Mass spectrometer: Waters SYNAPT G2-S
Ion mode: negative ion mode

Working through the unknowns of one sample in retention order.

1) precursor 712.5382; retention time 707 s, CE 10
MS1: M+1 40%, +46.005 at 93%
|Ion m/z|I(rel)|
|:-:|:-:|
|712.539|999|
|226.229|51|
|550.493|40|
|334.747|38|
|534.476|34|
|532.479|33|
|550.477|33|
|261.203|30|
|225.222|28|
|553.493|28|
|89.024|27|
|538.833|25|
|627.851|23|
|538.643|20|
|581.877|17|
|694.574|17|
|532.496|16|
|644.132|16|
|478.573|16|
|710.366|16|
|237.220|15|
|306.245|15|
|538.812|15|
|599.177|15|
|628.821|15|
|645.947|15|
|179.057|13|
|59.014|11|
Losses from the precursor: C6H12O6 to 532.479.

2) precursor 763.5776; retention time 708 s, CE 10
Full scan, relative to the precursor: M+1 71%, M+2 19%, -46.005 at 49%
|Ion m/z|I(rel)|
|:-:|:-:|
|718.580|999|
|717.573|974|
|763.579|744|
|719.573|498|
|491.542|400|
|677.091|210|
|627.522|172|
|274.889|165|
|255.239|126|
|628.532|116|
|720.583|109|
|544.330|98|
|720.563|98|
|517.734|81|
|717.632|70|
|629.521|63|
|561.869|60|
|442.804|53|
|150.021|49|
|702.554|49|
Best ion formula, uncertain: C42H84O9P-. This scan alone may not settle the call.

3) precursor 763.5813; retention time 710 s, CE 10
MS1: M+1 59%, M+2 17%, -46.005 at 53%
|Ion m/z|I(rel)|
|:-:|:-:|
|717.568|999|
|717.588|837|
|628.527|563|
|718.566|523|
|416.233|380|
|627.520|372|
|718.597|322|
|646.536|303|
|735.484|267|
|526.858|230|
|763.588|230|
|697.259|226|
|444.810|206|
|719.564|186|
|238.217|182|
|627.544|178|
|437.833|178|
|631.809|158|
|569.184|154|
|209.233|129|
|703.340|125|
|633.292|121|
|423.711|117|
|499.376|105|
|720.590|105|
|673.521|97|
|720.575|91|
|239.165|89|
Best ion formula, uncertain: C42H84O9P-. This scan alone may not settle the call.

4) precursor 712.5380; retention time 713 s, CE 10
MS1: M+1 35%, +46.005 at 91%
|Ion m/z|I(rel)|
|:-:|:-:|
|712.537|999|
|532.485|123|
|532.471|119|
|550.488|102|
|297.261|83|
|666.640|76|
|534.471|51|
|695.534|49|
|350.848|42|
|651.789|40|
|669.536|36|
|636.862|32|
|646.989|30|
Losses from the precursor: HNCO to 669.536, C6H10O5 to 550.488.

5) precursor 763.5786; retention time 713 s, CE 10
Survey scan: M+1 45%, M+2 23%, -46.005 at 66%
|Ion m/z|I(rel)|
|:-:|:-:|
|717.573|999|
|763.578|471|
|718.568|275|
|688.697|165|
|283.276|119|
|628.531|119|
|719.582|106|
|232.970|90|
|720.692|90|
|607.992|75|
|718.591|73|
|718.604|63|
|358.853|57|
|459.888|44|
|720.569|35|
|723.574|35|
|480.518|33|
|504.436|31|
Best ion formula, uncertain: C42H84O9P-. This scan alone may not settle the call. (p = 0.74).
Fragment ions: 763.578 precursor | 717.573 C41H82O7P-

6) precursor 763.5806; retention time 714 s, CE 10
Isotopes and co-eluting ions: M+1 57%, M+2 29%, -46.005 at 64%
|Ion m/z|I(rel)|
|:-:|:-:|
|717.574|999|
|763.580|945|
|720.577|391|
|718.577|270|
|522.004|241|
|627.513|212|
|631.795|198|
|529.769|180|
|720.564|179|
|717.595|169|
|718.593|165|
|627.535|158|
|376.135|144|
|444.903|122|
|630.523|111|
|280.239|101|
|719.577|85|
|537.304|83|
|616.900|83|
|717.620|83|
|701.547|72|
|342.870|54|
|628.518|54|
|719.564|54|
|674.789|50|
Best ion formula, uncertain: C42H84O9P-. This scan alone may not settle the call.

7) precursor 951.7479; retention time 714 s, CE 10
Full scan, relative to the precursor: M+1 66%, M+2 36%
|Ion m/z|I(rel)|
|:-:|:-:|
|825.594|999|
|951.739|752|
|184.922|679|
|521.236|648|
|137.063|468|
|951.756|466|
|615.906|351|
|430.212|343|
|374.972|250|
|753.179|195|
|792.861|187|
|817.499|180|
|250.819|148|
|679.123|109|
Best ion formula, uncertain: C55H104N2O8P-. This scan alone may not settle the call. Much of the strong signal is not assigned to this ion.

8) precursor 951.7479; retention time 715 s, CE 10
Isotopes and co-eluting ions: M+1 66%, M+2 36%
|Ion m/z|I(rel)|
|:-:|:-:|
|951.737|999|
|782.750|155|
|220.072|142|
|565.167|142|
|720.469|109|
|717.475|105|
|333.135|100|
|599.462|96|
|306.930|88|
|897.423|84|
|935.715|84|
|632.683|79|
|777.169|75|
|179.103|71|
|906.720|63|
Best ion formula, uncertain: C55H104N2O8P-. This scan alone may not settle the call.

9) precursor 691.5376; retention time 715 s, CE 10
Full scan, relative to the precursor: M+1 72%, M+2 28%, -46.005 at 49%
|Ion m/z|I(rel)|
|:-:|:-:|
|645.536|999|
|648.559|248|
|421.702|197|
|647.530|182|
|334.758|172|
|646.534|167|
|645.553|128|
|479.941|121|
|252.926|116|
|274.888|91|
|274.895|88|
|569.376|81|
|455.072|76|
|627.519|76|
Losses from the precursor: CH2O2 to 645.536. Ranked ion formulas (unconfirmed): C44H71N2O4- 0.14.

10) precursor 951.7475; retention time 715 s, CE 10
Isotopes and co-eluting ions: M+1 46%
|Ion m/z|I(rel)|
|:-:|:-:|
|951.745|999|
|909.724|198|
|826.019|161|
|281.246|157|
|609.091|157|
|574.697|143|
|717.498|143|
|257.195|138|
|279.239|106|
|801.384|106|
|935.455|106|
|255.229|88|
Best ion formula, uncertain: C55H104N2O8P-. This scan alone may not settle the call.

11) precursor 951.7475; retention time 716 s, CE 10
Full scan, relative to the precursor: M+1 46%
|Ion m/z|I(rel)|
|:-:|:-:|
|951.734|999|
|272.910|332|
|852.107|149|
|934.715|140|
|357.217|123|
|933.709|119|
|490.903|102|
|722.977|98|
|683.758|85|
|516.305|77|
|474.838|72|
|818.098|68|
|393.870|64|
Best ion formula, uncertain: C55H104N2O8P-. This scan alone may not settle the call.

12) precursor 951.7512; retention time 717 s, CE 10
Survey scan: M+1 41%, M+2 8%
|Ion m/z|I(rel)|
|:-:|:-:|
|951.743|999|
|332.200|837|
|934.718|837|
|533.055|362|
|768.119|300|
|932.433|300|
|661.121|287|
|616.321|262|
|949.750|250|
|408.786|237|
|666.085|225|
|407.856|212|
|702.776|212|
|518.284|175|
Best ion formula, uncertain: C55H104N2O8P-. This scan alone may not settle the call.

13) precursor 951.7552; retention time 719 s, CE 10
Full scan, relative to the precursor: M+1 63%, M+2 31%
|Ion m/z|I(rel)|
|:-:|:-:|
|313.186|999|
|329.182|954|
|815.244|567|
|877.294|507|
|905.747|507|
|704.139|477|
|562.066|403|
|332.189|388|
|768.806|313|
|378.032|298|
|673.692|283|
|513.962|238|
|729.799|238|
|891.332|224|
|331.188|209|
Best ion formula, uncertain: C60H103O8-. This scan alone may not settle the call.

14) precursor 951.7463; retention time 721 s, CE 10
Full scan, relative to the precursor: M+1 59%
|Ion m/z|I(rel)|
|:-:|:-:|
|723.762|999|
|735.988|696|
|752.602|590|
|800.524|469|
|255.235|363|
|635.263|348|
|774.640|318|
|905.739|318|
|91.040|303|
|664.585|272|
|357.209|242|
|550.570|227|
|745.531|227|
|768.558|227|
Best ion formula, uncertain: C55H104N2O8P-.

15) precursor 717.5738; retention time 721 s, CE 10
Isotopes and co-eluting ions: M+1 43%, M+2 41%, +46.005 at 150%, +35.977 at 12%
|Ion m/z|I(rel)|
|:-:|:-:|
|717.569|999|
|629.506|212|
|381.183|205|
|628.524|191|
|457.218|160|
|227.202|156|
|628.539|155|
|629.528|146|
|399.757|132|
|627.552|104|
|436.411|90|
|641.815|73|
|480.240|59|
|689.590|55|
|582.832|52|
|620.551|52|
Ranked ion formulas (unconfirmed): C48H77O4- 0.11.

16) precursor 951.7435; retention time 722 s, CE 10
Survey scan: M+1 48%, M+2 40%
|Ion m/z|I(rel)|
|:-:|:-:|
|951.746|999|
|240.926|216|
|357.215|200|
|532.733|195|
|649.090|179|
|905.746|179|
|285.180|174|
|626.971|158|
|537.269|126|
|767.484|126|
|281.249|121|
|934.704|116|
Best ion formula, uncertain: C55H104N2O8P-. This scan alone may not settle the call.

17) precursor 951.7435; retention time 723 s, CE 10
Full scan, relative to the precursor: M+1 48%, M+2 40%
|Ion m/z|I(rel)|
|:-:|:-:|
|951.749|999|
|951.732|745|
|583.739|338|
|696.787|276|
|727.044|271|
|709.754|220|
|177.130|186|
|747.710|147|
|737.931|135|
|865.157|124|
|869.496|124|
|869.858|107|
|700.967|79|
Best ion formula, uncertain: C55H104N2O8P-. This scan alone may not settle the call.

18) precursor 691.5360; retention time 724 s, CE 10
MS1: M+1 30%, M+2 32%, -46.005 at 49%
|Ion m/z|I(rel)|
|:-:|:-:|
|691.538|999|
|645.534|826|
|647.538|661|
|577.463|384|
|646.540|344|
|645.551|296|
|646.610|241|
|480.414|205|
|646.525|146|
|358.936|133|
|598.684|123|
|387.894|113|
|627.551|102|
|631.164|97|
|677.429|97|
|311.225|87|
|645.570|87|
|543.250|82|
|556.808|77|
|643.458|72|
Losses from the precursor: CH2O2 to 645.534. Ranked ion formulas (unconfirmed): C44H71N2O4- 0.27.

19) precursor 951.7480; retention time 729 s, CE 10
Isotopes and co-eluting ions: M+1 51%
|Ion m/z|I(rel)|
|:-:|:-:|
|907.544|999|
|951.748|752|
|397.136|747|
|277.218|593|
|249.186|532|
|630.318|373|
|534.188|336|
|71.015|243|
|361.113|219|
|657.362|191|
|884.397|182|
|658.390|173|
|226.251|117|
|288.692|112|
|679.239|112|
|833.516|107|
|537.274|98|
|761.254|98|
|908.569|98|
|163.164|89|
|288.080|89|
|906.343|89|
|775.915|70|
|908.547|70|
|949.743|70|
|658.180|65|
Best ion formula, uncertain: C55H104N2O8P-. This scan alone may not settle the call.
